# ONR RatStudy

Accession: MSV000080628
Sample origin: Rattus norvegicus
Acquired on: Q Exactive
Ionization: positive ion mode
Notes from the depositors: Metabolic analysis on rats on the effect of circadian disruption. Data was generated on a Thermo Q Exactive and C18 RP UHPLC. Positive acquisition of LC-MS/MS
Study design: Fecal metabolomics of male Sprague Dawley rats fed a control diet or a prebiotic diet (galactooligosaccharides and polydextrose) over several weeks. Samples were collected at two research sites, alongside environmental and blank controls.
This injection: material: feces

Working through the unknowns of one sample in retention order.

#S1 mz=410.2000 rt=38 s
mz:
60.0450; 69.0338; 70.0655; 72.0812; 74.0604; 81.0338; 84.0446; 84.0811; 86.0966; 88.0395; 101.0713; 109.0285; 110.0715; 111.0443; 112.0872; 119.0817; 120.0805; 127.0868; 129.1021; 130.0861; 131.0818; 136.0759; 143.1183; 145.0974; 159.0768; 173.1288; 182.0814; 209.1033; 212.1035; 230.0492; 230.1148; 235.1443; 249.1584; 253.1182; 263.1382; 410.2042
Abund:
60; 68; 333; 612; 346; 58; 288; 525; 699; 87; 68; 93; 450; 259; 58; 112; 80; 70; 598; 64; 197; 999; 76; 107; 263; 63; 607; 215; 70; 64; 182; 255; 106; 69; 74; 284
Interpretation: Ion formula probably C16H29N5NaO6+. Another ion of the same compound would help confirm this.
Annotated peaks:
410.2042 C16H29N5NaO6+ precursor
253.1182 C12H17N2O4+
235.1443 C13H19N2O2+
212.1035 C9H14N3O3+
182.0814 C9H12NO3+
173.1288 C8H17N2O2+
159.0768 C6H11N2O3+
145.0974 C6H13N2O2+
143.1183 C7H15N2O+
136.0759 C8H10NO+
131.0818 C5H11N2O2+
130.0861 C6H12NO2+
129.1021 C6H13N2O+
127.0868 C6H11N2O+
120.0805 C8H10N+
119.0817 C4H11N2O2+
112.0872 C5H10N3+
111.0443 C6H7O2+
110.0715 C5H8N3+
109.0285 C6H5O2+
101.0713 C4H9N2O+
88.0395 C3H6NO2+
86.0966 C5H12N+
84.0811 C5H10N+
84.0446 C4H6NO+
81.0338 C5H5O+
74.0604 C3H8NO+
72.0812 C4H10N+
70.0655 C4H8N+
69.0338 C4H5O+
60.0450 C2H6NO+

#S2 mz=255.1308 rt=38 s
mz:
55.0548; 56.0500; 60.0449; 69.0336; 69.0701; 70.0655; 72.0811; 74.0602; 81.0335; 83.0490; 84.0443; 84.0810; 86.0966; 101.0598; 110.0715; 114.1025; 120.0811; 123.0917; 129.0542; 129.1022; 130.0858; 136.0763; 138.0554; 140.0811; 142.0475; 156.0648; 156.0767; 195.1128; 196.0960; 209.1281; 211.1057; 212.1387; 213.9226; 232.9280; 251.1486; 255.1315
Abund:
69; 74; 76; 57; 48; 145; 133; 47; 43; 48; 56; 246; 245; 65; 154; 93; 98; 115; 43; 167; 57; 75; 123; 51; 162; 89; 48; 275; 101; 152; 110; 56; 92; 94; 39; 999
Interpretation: Ion formula probably C10H20N2NaO4+. A better scan would help confirm this.
Annotated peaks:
255.1315 C10H20N2NaO4+ precursor
211.1057 C8H16N2NaO3+
196.0960 C10H14NO3+
195.1128 C10H15N2O2+
156.0648 C7H10NO3+
142.0475 C4H9NNaO3+
138.0554 C7H8NO2+
136.0763 C8H10NO+
130.0858 C6H12NO2+
129.1022 C6H13N2O+
129.0542 C6H9O3+
123.0917 C7H11N2+
120.0811 C8H10N+
101.0598 C5H9O2+
86.0966 C5H12N+
84.0810 C5H10N+
84.0443 C4H6NO+
83.0490 C5H7O+
81.0335 C5H5O+
74.0602 C3H8NO+
72.0811 C4H10N+
70.0655 C4H8N+
69.0701 C5H9+
69.0336 C4H5O+
60.0449 C2H6NO+
56.0500 C3H6N+
55.0548 C4H7+

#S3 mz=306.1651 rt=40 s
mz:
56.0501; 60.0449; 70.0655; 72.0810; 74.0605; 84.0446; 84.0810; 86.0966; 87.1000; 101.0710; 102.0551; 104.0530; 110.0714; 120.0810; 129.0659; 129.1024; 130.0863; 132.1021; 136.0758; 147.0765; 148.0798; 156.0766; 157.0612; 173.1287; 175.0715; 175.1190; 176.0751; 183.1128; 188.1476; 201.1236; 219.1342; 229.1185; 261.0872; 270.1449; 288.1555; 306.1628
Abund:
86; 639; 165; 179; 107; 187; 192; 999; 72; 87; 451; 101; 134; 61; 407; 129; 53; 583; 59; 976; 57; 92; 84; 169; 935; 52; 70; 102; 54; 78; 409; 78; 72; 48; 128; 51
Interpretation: [M+H]+ of C12H23N3O6; a weak lead is Ser-Ser-Ile, CCC(C)C(NC(=O)C(CO)NC(=O)C(N)CO)C(=O)O or something close to it.
Annotated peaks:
306.1628 C12H24N3O6+ precursor
288.1555 C12H22N3O5+
270.1449 C12H20N3O4+
229.1185 C10H17N2O4+
219.1342 C9H19N2O4+
201.1236 C9H17N2O3+
183.1128 C9H15N2O2+
175.0715 C6H11N2O4+
173.1287 C8H17N2O2+
157.0612 C6H9N2O3+
156.0766 C6H10N3O2+
147.0765 C5H11N2O3+
136.0758 C8H10NO+
132.1021 C6H14NO2+
130.0863 C6H12NO2+
129.1024 C6H13N2O+
129.0659 C5H9N2O2+
120.0810 C8H10N+
110.0714 C5H8N3+
102.0551 C4H8NO2+
101.0710 C4H9N2O+
86.0966 C5H12N+
84.0810 C5H10N+
84.0446 C4H6NO+
74.0605 C3H8NO+
72.0810 C4H10N+
70.0655 C4H8N+
60.0449 C2H6NO+
56.0501 C3H6N+
Possible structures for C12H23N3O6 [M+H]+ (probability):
30% Ser-Ser-Leu, CC(C)CC(NC(=O)C(CO)NC(=O)C(N)CO)C(=O)O
17% Ser-Ser-Ile, CCC(C)C(NC(=O)C(CO)NC(=O)C(N)CO)C(=O)O
53% none of these

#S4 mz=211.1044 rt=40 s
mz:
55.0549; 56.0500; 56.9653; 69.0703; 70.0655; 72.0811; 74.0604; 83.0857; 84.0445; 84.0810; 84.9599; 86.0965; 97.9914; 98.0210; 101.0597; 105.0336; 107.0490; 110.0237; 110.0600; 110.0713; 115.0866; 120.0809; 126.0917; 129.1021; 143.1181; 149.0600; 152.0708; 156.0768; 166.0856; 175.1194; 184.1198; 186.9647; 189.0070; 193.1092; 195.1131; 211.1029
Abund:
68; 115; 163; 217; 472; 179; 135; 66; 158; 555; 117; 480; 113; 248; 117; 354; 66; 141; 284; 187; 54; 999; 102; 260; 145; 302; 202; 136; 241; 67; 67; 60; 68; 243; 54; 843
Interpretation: Low-mass fragments fit 126.0917 C7H12NO+, 115.0866 C5H11N2O+, 86.0965 C5H12N+, 84.0810 C5H10N+, 84.0445 C4H6NO+, 83.0857 C6H11+, 74.0604 C3H8NO+, 72.0811 C4H10N+, 70.0655 C4H8N+, 69.0703 C5H9+, 56.0500 C3H6N+, 55.0549 C4H7+. Possible markers: 86.0965 (leucine or isoleucine immonium), 84.0810 (lysine or pipecolate immonium), 84.0445 (glutamate or glutamine fragment). Formula: undetermined. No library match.

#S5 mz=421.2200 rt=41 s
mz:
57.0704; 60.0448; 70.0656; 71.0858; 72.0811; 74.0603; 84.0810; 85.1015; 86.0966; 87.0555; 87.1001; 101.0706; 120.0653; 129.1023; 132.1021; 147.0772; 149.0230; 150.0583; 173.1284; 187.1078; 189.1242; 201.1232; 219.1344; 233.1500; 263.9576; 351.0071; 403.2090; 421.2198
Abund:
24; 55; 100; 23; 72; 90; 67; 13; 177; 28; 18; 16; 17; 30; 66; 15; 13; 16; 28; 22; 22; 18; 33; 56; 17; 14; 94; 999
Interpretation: Neutral losses: H2O to 403.2090. Low-mass fragments fit 120.0653 C4H10NO3+, 101.0706 C4H9N2O+, 87.0555 C3H7N2O+, 86.0966 C5H12N+, 85.1015 C6H13+, 84.0810 C5H10N+, 74.0603 C3H8NO+, 72.0811 C4H10N+, 71.0858 C5H11+, 70.0656 C4H8N+, 60.0448 C2H6NO+, 57.0704 C4H9+. Possible markers: 86.0966 (leucine or isoleucine immonium), 84.0810 (lysine or pipecolate immonium), 70.0656 (proline immonium). Tentative formulas, best first: C18H33N2O9+, score 0.21; C19H29N6O5+, score 0.10. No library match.

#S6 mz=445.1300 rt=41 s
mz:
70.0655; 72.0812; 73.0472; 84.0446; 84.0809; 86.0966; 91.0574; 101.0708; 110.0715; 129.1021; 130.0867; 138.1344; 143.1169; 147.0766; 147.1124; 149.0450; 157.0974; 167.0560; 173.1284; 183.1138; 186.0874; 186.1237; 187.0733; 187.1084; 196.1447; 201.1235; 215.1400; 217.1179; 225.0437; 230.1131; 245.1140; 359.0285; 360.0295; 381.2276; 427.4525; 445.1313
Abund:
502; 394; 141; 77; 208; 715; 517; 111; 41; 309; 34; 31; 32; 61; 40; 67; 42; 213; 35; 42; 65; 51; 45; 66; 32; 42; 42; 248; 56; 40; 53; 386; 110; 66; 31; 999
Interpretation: Likely metal adduct ion. A better scan would help confirm this.

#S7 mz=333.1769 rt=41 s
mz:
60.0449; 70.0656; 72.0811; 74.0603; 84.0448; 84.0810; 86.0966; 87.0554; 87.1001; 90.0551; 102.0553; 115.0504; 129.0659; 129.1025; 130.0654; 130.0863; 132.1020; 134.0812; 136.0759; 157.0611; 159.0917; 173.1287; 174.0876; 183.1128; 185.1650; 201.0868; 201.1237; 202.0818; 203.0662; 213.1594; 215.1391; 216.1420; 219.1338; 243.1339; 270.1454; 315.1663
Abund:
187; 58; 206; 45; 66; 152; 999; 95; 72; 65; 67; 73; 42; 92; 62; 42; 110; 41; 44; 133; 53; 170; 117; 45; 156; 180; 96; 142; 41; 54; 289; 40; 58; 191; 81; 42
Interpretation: [M+H]+ of C13H24N4O6; a weak lead is Leu-Asn-Ser, CC(C)CC(N)C(=O)NC(CC(N)=O)C(=O)NC(CO)C(=O)O or something close to it.
Annotated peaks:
315.1663 C13H23N4O5+
270.1454 C12H20N3O4+
243.1339 C11H19N2O4+
219.1338 C9H19N2O4+
215.1391 C10H19N2O3+
213.1594 C11H21N2O2+
203.0662 C7H11N2O5+
202.0818 C7H12N3O4+
201.1237 C9H17N2O3+
201.0868 C8H13N2O4+
185.1650 C10H21N2O+
183.1128 C9H15N2O2+
174.0876 C6H12N3O3+
173.1287 C8H17N2O2+
159.0917 C10H11N2+
157.0611 C6H9N2O3+
136.0759 C8H10NO+
134.0812 C5H12NO3+
132.1020 C6H14NO2+
130.0863 C6H12NO2+
130.0654 C9H8N+
129.1025 C6H13N2O+
129.0659 C5H9N2O2+
115.0504 C4H7N2O2+
102.0553 C4H8NO2+
90.0551 C3H8NO2+
87.0554 C3H7N2O+
86.0966 C5H12N+
84.0810 C5H10N+
84.0448 C4H6NO+
74.0603 C3H8NO+
72.0811 C4H10N+
70.0656 C4H8N+
60.0449 C2H6NO+

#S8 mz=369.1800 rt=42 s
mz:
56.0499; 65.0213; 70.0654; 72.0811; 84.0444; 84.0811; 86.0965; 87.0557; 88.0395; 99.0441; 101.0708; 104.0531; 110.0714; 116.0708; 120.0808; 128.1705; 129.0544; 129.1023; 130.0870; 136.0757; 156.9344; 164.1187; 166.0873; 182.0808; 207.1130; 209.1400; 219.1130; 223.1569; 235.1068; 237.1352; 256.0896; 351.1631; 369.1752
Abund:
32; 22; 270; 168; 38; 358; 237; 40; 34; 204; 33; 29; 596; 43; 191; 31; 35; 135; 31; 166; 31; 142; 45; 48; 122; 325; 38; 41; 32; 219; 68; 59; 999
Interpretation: Low-mass fragments fit 166.0873 C9H12NO2+, 130.0870 C6H12NO2+, 120.0808 C8H10N+, 116.0708 C5H10NO2+, 101.0708 C4H9N2O+, 88.0395 C3H6NO2+, 87.0557 C3H7N2O+, 86.0965 C5H12N+, 84.0811 C5H10N+, 84.0444 C4H6NO+, 72.0811 C4H10N+, 70.0654 C4H8N+, 56.0499 C3H6N+. Possible markers: 120.0808 (phenylalanine immonium), 86.0965 (leucine or isoleucine immonium), 84.0811 (lysine or pipecolate immonium). Formula: undetermined. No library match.

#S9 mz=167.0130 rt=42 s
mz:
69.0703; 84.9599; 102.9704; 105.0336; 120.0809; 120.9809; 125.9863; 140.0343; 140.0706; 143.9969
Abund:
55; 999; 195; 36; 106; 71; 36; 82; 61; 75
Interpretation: Reads as calcium adduct ion (CaC5H7N2O2+).

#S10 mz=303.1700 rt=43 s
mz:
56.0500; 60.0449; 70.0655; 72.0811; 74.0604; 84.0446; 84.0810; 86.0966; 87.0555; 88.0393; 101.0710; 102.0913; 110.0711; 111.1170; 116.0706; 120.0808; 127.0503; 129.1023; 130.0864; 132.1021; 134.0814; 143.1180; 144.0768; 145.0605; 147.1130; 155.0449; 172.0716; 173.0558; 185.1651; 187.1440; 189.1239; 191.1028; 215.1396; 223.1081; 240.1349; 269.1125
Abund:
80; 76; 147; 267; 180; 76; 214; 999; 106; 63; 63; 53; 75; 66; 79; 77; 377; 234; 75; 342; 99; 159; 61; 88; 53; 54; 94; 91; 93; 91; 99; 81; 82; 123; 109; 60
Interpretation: Tentative formulas, best first: C17H23N2O3+, score 0.57. The first would be C17H22N2O3 as [M+H]+. If C17H23N2O3+: peaks explained: 223.1081 C11H15N2O3+, 215.1396 C10H19N2O3+, 189.1239 C8H17N2O3+, 187.1440 C9H19N2O2+, 155.0449 C6H7N2O3+, 147.1130 C6H15N2O2+, 145.0605 C5H9N2O3+, 143.1180 C7H15N2O+, 134.0814 C5H12NO3+, 132.1021 C6H14NO2+, 130.0864 C6H12NO2+, 129.1023 C6H13N2O+, 127.0503 C5H7N2O2+, 120.0808 C8H10N+, 116.0706 C5H10NO2+, 111.1170 C8H15+, 102.0913 C5H12NO+, 101.0710 C4H9N2O+, 88.0393 C3H6NO2+, 87.0555 C3H7N2O+, 86.0966 C5H12N+, 84.0810 C5H10N+, 84.0446 C4H6NO+, 74.0604 C3H8NO+, 72.0811 C4H10N+, 70.0655 C4H8N+, 60.0449 C2H6NO+, 56.0500 C3H6N+. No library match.

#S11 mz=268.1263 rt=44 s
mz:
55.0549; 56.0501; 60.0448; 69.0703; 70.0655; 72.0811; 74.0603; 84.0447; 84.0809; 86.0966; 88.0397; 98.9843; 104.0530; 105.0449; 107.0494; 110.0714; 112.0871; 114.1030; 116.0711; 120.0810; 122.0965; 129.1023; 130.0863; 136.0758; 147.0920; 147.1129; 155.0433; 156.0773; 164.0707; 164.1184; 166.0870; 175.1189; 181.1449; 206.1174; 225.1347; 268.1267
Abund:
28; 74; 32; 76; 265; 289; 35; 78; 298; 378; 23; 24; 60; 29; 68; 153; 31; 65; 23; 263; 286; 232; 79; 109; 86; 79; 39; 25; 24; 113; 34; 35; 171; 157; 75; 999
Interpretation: C10H19N3NaO4+; most likely C10H19N3O4 as [M+Na]+. No structure assigned. Another ion of the same compound would help confirm this.
Annotated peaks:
268.1267 C10H19N3NaO4+ precursor
166.0870 C9H12NO2+
164.1184 C9H14N3+
164.0707 C9H10NO2+
156.0773 C6H10N3O2+
155.0433 C4H8N2NaO3+
147.1129 C6H15N2O2+
147.0920 C9H11N2+
136.0758 C8H10NO+
130.0863 C6H12NO2+
129.1023 C6H13N2O+
122.0965 C8H12N+
120.0810 C8H10N+
116.0711 C5H10NO2+
114.1030 C5H12N3+
112.0871 C5H10N3+
110.0714 C5H8N3+
107.0494 C7H7O+
105.0449 C6H5N2+
88.0397 C3H6NO2+
86.0966 C5H12N+
84.0809 C5H10N+
84.0447 C4H6NO+
74.0603 C3H8NO+
72.0811 C4H10N+
70.0655 C4H8N+
69.0703 C5H9+
60.0448 C2H6NO+
56.0501 C3H6N+
55.0549 C4H7+

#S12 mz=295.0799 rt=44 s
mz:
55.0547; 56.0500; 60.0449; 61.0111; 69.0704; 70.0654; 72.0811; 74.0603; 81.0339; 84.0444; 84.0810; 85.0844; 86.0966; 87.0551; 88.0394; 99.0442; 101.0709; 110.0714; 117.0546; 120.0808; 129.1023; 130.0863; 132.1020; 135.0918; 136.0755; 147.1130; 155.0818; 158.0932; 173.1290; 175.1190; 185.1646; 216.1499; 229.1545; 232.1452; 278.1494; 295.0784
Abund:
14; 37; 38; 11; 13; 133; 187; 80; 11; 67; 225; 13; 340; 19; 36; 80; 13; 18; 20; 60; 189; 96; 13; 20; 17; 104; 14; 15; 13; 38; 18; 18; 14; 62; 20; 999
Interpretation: Low-mass fragments fit 147.1130 C6H15N2O2+, 120.0808 C8H10N+, 117.0546 C5H9O3+, 88.0394 C3H6NO2+, 87.0551 C3H7N2O+, 86.0966 C5H12N+, 84.0810 C5H10N+, 84.0444 C4H6NO+, 74.0603 C3H8NO+, 72.0811 C4H10N+, 70.0654 C4H8N+, 60.0449 C2H6NO+, 56.0500 C3H6N+. Possible markers: 120.0808 (phenylalanine immonium), 86.0966 (leucine or isoleucine immonium), 84.0810 (lysine or pipecolate immonium). Tentative formulas, best first: C8H16N4O6P+, score 0.10. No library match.

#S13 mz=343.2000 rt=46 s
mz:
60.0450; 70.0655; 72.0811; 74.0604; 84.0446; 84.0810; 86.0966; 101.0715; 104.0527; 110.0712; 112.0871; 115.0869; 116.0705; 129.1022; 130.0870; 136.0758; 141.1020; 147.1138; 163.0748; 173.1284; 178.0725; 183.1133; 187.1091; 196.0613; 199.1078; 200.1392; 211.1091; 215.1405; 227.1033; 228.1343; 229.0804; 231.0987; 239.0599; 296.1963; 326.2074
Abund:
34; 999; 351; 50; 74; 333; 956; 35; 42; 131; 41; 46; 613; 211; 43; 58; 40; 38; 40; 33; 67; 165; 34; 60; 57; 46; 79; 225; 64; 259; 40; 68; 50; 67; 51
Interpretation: [M+H]+ of C15H26N4O5; a weak lead is Leu-Asn-Pro, CC(C)CC(N)C(=O)NC(CC(N)=O)C(=O)N1CCCC1C(=O)O or something close to it.
Annotated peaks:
231.0987 C9H15N2O5+
228.1343 C10H18N3O3+
227.1033 C10H15N2O4+
211.1091 C10H15N2O3+
200.1392 C9H18N3O2+
199.1078 C9H15N2O3+
196.0613 C9H10NO4+
183.1133 C9H15N2O2+
163.0748 C10H11O2+
141.1020 C7H13N2O+
136.0758 C8H10NO+
130.0870 C6H12NO2+
129.1022 C6H13N2O+
116.0705 C5H10NO2+
115.0869 C5H11N2O+
112.0871 C5H10N3+
110.0712 C5H8N3+
86.0966 C5H12N+
84.0810 C5H10N+
84.0446 C4H6NO+
74.0604 C3H8NO+
72.0811 C4H10N+
70.0655 C4H8N+
Possible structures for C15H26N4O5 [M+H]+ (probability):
38% Leu-Asn-Pro, CC(C)CC(N)C(=O)NC(CC(N)=O)C(=O)N1CCCC1C(=O)O
7% Ile-Asn-Pro, CCC(C)C(N)C(=O)NC(CC(N)=O)C(=O)N1CCCC1C(=O)O
55% none of these

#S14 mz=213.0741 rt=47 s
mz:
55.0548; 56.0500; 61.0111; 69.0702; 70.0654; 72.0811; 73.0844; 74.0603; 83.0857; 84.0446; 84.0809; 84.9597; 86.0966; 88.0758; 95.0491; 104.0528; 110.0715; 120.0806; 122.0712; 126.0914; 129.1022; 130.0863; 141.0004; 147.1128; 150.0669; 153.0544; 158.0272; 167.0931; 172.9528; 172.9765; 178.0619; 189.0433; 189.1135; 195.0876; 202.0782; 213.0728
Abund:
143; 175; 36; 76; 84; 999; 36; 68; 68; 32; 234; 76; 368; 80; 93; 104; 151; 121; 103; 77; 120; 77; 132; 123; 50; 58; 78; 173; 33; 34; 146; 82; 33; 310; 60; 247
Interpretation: Ion formula probably C6H14KN4O2+. This spectrum alone may not be enough to confirm it.
Annotated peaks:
213.0728 C6H14KN4O2+ precursor
153.0544 C4H10KN4+
129.1022 C6H13N2O+
122.0712 C6H8N3+
110.0715 C5H8N3+
88.0758 C4H10NO+
86.0966 C5H12N+
84.0809 C5H10N+
74.0603 C3H8NO+
72.0811 C4H10N+
70.0654 C4H8N+
56.0500 C3H6N+
55.0548 C4H7+
Possible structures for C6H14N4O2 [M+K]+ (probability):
14% Arginine, NC(N)=NCCCC(N)C(=O)O
86% none of these

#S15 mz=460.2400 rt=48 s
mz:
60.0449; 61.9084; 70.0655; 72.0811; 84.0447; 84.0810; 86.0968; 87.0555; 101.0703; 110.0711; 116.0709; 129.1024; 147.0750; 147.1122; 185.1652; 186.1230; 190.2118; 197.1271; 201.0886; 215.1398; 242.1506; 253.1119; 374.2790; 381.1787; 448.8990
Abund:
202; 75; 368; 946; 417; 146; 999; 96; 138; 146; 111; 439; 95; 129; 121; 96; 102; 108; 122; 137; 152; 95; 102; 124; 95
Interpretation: C19H34N5O8+; most likely C19H33N5O8 as [M+H]+. No structure assigned.
Annotated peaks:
242.1506 C11H20N3O3+
215.1398 C10H19N2O3+
197.1271 C8H15N5O+•
186.1230 C8H16N3O2+
185.1652 C10H21N2O+
147.1122 C6H15N2O2+
129.1024 C6H13N2O+
116.0709 C5H10NO2+
110.0711 C5H8N3+
101.0703 C4H9N2O+
87.0555 C3H7N2O+
86.0968 C5H12N+
84.0810 C5H10N+
84.0447 C4H6NO+
72.0811 C4H10N+
70.0655 C4H8N+
60.0449 C2H6NO+

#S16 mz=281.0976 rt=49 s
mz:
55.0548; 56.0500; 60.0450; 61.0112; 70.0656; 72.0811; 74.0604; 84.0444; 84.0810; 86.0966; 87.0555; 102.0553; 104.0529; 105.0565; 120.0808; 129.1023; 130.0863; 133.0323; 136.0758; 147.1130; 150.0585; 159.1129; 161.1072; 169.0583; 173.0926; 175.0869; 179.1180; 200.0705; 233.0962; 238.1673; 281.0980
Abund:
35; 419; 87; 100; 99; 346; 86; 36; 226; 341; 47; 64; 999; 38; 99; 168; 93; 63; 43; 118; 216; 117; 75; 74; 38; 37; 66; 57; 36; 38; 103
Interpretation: Likely H-met-met-oh, CSCCC(N)C(=O)NC(CCSC)C(=O)O or a close isomer (C10H20N2O3S2, [M+H]+).
Annotated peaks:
281.0980 C10H21N2O3S2+ precursor
179.1180 C10H15N2O+
161.1072 C10H13N2+
159.1129 C7H15N2O2+
150.0585 C5H12NO2S+
147.1130 C6H15N2O2+
136.0758 C8H10NO+
133.0323 C5H9O2S+
130.0863 C6H12NO2+
129.1023 C6H13N2O+
120.0808 C8H10N+
104.0529 C4H10NS+
102.0553 C4H8NO2+
87.0555 C3H7N2O+
86.0966 C5H12N+
84.0810 C5H10N+
74.0604 C3H8NO+
72.0811 C4H10N+
70.0656 C4H8N+
61.0112 C2H5S+
60.0450 C2H6NO+
56.0500 C3H6N+
Possible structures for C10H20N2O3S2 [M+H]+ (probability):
74% H-met-met-oh, CSCCC(N)C(=O)NC(CCSC)C(=O)O
26% none of these
